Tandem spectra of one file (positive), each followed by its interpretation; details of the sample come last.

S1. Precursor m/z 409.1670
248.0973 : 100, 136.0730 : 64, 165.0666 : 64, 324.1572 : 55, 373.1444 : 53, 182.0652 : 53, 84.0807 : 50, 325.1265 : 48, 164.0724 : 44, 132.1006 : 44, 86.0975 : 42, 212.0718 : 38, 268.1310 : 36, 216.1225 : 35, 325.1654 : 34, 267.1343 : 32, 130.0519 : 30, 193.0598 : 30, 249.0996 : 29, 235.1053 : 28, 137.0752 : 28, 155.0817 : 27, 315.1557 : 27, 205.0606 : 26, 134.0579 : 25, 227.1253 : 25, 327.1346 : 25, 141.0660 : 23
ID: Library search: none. No confident formula. Losses from the precursor: 2 H2O to 373.1444. Fragments with one fitting formula: 84.0807 C5H10N+. Retention time: 1.5 min.

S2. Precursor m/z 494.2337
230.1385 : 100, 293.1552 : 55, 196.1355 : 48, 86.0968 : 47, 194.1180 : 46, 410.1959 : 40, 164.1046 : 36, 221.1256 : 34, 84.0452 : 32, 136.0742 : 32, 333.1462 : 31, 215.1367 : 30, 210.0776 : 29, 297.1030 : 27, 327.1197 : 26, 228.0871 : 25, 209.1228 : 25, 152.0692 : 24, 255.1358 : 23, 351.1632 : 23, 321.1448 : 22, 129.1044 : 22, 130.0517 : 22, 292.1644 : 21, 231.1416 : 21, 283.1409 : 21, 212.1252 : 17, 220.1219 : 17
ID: Tentative composition C20H36N3O11+. A better scan would help confirm this. Retention time: 1.5 min.
Assigned peaks: 84.0452 C4H6NO+; 86.0968 C5H12N+; 130.0517 C8H6N2+•; 194.1180 C11H16NO2+; 210.0776 C13H10N2O+•; 212.1252 C6H18N3O5+; 220.1219 C12H16N2O2+•; 228.0871 C10H14NO5+; 230.1385 C11H20NO4+; 255.1358 C15H17N3O+•; 283.1409 C14H21NO5+•; 333.1462 C17H21N2O5+ (C3H15NO6 lost)

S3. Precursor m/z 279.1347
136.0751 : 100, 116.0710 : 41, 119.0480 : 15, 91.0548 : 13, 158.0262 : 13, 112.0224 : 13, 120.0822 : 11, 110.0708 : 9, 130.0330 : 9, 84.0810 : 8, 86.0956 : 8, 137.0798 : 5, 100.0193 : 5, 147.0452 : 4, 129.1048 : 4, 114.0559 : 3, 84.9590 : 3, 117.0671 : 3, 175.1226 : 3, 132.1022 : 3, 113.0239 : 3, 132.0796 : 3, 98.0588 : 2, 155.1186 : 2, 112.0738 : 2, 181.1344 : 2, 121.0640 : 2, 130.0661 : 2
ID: Ion C14H19N2O4+, likely [M+H]+ of C14H18N2O4; structure open. A better scan would help confirm this. Retention time: 1.5 min.
Assigned peaks: 84.0810 C5H10N+ (C9H9NO4 lost); 86.0956 C5H12N+ (C9H7NO4 lost); 91.0548 C7H7+ (C7H12N2O4 lost); 116.0710 C5H10NO2+ (C9H9NO2 lost); 136.0751 C8H10NO+ (C6H9NO3 lost)

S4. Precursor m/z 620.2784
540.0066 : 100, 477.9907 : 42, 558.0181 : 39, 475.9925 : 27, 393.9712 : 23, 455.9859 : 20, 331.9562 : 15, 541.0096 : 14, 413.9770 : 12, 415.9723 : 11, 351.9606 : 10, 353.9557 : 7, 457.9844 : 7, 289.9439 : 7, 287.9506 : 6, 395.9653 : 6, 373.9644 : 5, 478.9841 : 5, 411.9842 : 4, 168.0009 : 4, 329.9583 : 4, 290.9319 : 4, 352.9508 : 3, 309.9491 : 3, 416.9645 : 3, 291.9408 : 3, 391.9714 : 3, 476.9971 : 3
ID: Composition C25H42N5O13+; not identified further. A better scan would help confirm this. Some main peaks are unassigned, so the spectrum may be mixed. Retention time: 1.5 min.

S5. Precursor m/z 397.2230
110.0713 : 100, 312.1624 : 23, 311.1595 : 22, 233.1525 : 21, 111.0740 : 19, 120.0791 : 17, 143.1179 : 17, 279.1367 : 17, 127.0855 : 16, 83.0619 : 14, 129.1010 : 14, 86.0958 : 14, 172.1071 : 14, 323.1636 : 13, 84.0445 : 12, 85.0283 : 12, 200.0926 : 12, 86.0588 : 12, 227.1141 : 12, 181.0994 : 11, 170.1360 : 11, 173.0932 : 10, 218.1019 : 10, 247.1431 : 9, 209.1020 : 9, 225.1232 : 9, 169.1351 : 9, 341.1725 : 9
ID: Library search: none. No confident formula. Fragments with one fitting formula: 86.0958 C5H12N+, 85.0283 C4H5O2+, 84.0445 C4H6NO+. Retention time: 1.5 min.

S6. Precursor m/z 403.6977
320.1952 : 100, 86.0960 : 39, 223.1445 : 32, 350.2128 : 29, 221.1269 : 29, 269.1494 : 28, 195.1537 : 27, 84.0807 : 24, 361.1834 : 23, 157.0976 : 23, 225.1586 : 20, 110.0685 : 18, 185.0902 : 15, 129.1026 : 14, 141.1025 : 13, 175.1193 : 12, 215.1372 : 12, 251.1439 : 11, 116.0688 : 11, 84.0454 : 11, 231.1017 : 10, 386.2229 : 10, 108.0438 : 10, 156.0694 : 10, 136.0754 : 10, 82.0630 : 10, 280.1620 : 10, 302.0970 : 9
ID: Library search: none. No confident formula. Fragments with one fitting formula: 141.1025 C7H13N2O+, 129.1026 C6H13N2O+, 86.0960 C5H12N+, 84.0807 C5H10N+. Retention time: 1.5 min.

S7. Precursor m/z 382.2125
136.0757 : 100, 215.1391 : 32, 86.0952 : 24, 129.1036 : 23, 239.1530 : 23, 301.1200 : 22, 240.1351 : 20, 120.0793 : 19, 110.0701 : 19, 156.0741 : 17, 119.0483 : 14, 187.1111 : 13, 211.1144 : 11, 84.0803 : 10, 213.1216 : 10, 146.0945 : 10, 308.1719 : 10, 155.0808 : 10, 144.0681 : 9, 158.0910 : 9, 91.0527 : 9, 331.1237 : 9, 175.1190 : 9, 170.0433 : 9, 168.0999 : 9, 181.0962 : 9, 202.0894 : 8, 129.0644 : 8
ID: Tentative composition C22H28N3O3+. Retention time: 1.6 min.
Assigned peaks: 84.0803 C5H10N+; 119.0483 C8H7O+; 136.0757 C8H10NO+; 155.0808 C7H11N2O2+; 181.0962 C9H13N2O2+; 187.1111 C13H15O+ (C9H13N3O2 lost); 215.1391 C10H19N2O3+ (C12H9N lost); 239.1530 C16H19N2+ (C6H9NO3 lost); 240.1351 C11H18N3O3+ (C11H10 lost)

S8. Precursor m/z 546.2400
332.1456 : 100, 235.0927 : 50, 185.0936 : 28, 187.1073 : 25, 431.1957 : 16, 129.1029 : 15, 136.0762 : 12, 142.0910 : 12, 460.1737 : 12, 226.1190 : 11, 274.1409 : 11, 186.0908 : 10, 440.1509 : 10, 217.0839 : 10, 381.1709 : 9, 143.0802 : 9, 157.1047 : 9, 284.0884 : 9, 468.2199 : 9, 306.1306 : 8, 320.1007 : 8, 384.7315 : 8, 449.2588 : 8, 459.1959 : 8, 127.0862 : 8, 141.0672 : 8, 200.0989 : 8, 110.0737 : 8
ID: Tentative composition C22H36N5O11+. A better scan would help confirm this. Retention time: 1.6 min.
Assigned peaks: 127.0862 C6H11N2O+; 129.1029 C6H13N2O+; 136.0762 C8H10NO+; 185.0936 C11H11N3+•; 186.0908 C12H12NO+; 187.1073 C8H15N2O3+; 226.1190 C10H16N3O3+; 235.0927 C8H15N2O6+; 284.0884 C11H14N3O6+; 306.1306 C11H20N3O7+; 332.1456 C13H22N3O7+; 431.1957 C14H31N4O11+ (C8H5N lost); 459.1959 C20H31N2O10+ (C2H5N3O lost); 468.2199 C18H34N3O11+ (C4H2N2 lost)

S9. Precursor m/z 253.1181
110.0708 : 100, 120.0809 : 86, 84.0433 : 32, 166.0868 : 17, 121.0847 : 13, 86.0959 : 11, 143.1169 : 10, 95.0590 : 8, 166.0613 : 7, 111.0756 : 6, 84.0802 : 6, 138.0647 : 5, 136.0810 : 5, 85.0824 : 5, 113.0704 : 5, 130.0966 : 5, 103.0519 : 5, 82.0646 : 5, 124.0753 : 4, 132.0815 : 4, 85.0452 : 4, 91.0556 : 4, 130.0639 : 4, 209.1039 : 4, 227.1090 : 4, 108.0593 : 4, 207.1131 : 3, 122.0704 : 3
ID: Tentative composition C12H17N2O4+. Retention time: 1.6 min.

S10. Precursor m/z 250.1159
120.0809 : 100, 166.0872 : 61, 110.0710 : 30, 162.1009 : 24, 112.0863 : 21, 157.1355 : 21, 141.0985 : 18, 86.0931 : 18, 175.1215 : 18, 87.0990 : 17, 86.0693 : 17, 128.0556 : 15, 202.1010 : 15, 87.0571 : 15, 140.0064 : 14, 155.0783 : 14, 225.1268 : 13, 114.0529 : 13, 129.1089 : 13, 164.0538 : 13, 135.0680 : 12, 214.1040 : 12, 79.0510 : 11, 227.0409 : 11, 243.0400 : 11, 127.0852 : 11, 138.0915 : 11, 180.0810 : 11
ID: Ion C10H17N3NaO3+, likely [M+Na]+ of C10H17N3O3; structure open. This ion alone may not settle the call. Retention time: 1.6 min.
Assigned peaks: 110.0710 C5H8N3+ (C5H9NaO3 lost); 112.0863 C5H10N3+ (C5H7NaO3 lost); 114.0529 C3H9NNaO2+ (C7H8N2O lost); 120.0809 C8H10N+ (C2H7N2NaO3 lost); 127.0852 C4H12N2NaO+ (C6H5NO2 lost); 135.0680 C8H9NO+•; 138.0915 C8H12NO+ (C2H5N2NaO2 lost); 155.0783 C5H12N2NaO2+ (C5H5NO lost); 162.1009 C7H13N3Na+ (C3H4O3 lost); 166.0872 C9H12NO2+ (CH5N2NaO lost); 175.1215 C9H16N2Na+ (CHNO3 lost)

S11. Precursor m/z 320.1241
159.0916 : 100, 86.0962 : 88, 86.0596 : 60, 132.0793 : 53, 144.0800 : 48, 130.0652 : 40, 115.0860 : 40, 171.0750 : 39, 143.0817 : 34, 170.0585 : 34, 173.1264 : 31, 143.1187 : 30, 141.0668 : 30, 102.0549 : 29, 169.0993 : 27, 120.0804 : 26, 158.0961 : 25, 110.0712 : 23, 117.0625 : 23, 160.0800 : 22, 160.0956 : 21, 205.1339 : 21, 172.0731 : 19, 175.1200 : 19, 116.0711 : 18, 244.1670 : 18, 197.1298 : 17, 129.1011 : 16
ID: [M+H]+ of C15H17N3O5; a weak lead is Tryptophyl-Aspartate, NC(Cc1c[nH]c2ccccc12)C(=O)NC(CC(=O)O)C(=O)O or something close to it. Retention time: 1.6 min.
Assigned peaks: 86.0596 C4H8NO+; 86.0962 C5H12N+; 102.0549 C4H8NO2+; 110.0712 C5H8N3+; 115.0860 C5H11N2O+; 116.0711 C5H10NO2+; 120.0804 C8H10N+; 130.0652 C9H8N+ (C6H10N2O5 lost); 141.0668 C6H9N2O2+ (C9H9NO3 lost); 143.0817 C6H11N2O2+ (C9H7NO3 lost); 144.0800 C10H10N+ (C5H8N2O5 lost); 158.0961 C11H12N+ (C4H6N2O5 lost); 159.0916 C10H11N2+ (C5H7NO5 lost); 205.1339 C12H17N2O+ (C3HNO4 lost)
Candidates for C15H17N3O5 [M+H]+, with the chance of each: Tryptophyl-Aspartate, NC(Cc1c[nH]c2ccccc12)C(=O)NC(CC(=O)O)C(=O)O (0.62); NC(CC(=O)O)C(=O)OC(=O)C(N)Cc1c[nH]c2ccccc12 (0.04); not listed (0.34)

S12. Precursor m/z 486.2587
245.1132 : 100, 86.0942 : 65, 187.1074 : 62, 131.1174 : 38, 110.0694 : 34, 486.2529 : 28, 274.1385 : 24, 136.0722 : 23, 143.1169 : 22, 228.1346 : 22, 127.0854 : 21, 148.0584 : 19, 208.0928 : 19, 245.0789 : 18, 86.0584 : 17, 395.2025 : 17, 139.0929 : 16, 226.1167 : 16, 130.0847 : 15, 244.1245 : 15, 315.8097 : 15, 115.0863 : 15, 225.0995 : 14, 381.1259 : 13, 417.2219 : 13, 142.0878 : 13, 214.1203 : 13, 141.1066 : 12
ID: Tentative composition C21H36N5O8+. A better scan would help confirm this. Retention time: 1.6 min.
Assigned peaks: 115.0863 C5H11N2O+; 131.1174 C6H15N2O+; 136.0722 C3H10N3O3+; 143.1169 C7H15N2O+; 187.1074 C8H15N2O3+; 208.0928 C6H14N3O5+; 228.1346 C10H18N3O3+; 244.1245 C5H18N5O6+; 245.0789 C12H11N3O3+•; 245.1132 C10H17N2O5+; 274.1385 C11H20N3O5+; 417.2219 C19H33N2O8+ (C2H3N3 lost); 486.2529 C21H36N5O8+ precursor

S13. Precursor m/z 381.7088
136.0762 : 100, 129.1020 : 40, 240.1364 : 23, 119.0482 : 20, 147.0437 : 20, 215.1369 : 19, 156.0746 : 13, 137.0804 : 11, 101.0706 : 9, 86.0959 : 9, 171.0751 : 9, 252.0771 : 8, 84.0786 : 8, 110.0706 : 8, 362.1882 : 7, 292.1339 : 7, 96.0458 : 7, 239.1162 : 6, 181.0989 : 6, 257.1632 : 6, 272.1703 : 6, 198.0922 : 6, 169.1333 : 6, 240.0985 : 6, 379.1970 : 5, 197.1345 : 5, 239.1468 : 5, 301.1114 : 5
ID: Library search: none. No confident formula. Fragments with one fitting formula: 136.0762 C8H10NO+, 110.0706 C5H8N3+, 101.0706 C4H9N2O+, 86.0959 C5H12N+. Retention time: 1.6 min.

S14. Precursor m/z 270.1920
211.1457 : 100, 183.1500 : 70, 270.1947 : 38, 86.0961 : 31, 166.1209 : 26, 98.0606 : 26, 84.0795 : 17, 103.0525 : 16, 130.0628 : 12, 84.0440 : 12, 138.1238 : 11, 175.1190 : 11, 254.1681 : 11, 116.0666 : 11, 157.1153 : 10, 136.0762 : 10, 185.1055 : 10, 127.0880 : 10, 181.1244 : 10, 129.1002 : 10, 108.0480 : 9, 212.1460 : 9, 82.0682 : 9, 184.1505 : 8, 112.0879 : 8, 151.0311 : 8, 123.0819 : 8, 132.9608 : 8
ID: Tentative composition C12H24N5O2+. Retention time: 1.6 min.

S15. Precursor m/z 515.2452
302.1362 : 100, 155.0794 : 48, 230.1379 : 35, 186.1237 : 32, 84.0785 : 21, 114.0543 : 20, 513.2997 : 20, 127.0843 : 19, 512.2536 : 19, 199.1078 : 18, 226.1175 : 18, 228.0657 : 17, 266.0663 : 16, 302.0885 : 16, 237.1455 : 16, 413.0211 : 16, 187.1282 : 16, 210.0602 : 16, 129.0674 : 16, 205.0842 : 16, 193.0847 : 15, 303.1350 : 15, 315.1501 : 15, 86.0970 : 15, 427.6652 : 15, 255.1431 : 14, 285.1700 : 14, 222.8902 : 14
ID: Ion C21H35N6O9+, likely [M+H]+ of C21H34N6O9; structure open. A better scan would help confirm this. Retention time: 1.6 min.
Assigned peaks: 86.0970 C5H12N+; 114.0543 C5H8NO2+; 155.0794 C5H9N5O+•; 186.1237 C8H16N3O2+; 193.0847 C9H11N3O2+•; 199.1078 C9H15N2O3+; 205.0842 C8H9N6O+; 210.0602 C6H12NO7+; 228.0657 C13H10NO3+; 230.1379 C11H20NO4+; 255.1431 C10H23O7+; 302.0885 C12H16NO8+; 303.1350 C16H19N2O4+; 315.1501 C9H23N4O8+
Candidates for C21H34N6O9 [M+H]+, with the chance of each: CC(C)C(NC(=O)C(N)CC(N)=O)C(=O)N1CCCC1C(=O)NCC(=O)NC(CCC(=O)O)C(=O)O (in silico) (0.11); not listed (0.89)

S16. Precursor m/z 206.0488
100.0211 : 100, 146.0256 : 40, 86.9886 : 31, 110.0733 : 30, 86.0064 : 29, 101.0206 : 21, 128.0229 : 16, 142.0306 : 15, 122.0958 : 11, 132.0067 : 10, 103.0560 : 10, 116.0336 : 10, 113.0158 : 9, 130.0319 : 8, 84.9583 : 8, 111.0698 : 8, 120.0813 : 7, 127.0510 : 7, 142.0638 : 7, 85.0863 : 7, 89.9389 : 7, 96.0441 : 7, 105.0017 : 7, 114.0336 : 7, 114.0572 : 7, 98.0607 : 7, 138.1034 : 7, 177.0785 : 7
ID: Ion C7H12NO4S+, likely [M+H]+ of C7H11NO4S; structure open. Retention time: 1.7 min.
Assigned peaks: 86.0064 C3H4NS+ (C4H8O4 lost); 96.0441 C5H6NO+ (C2H6O3S lost); 98.0607 C5H8NO+ (C2H4O3S lost); 100.0211 C4H6NS+ (C3H6O4 lost); 116.0336 C4H6NO3+ (C3H6OS lost); 130.0319 C5H8NOS+ (C2H4O3 lost)
Candidates for C7H11NO4S [M+H]+, with the chance of each: Telmesteine, CCOC(=O)N1CSCC1C(=O)O (0.10); Dacisteine, CC(=O)NC(CSC(C)=O)C(=O)O (0.06); not listed (0.84)

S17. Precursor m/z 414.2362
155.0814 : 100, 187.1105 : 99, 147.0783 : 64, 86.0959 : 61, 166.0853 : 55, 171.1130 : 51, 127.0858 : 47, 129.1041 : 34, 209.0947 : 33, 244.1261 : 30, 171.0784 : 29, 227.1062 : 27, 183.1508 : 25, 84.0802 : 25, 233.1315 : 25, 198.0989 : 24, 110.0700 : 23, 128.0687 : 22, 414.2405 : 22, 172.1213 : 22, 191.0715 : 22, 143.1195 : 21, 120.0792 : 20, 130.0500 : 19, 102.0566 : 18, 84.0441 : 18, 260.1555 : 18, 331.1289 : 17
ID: Tentative composition C18H32N5O6+. A better scan would help confirm this. Retention time: 1.7 min.
Assigned peaks: 84.0441 C4H6NO+; 84.0802 C5H10N+; 86.0959 C5H12N+; 127.0858 C6H11N2O+; 130.0500 C5H8NO3+; 147.0783 C8H9N3+•; 155.0814 C7H11N2O2+; 171.0784 C10H9N3+•; 171.1130 C8H15N2O2+; 187.1105 C11H13N3+•; 198.0989 C7H12N5O2+; 209.0947 C13H11N3+•; 227.1062 C15H15O2+ (C3H17N5O4 lost); 244.1261 C5H18N5O6+ (C13H14 lost)

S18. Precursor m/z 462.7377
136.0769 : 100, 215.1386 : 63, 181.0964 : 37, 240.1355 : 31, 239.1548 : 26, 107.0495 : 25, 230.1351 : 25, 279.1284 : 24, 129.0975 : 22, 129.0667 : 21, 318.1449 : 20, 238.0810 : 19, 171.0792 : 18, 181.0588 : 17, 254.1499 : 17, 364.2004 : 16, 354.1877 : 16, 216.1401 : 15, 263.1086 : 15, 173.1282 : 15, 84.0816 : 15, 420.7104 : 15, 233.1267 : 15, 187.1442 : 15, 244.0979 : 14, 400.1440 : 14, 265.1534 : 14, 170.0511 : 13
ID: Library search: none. No confident formula. Fragments with one fitting formula: 107.0495 C7H7O+, 84.0816 C5H10N+. Retention time: 1.7 min.

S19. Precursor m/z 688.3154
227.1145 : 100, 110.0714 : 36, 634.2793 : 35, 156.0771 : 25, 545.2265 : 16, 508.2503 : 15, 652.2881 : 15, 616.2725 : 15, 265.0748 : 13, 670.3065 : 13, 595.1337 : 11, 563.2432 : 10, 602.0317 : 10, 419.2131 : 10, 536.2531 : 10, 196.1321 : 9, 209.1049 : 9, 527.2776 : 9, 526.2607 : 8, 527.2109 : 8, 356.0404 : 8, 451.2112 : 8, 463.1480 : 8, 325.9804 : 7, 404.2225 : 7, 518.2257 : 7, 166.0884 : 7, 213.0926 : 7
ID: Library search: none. No confident formula. Losses from the precursor: H2O to 670.3065, C6H12O6 to 508.2503. Retention time: 1.7 min.

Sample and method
Source: Cutibacterium acnes
Acquired on: maXis
Study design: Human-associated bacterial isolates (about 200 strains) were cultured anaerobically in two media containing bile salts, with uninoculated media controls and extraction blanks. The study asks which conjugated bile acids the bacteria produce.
This injection: medium: reinforced clostridial medium with bile salts; method: polar C18 reverse phase, positive ESI, maXis Q-ToF; strain: Propionibacterium acnes HL036PA2; time: 72 h anaerobic incubation; material: bacterial culture; extract: methanol
Title: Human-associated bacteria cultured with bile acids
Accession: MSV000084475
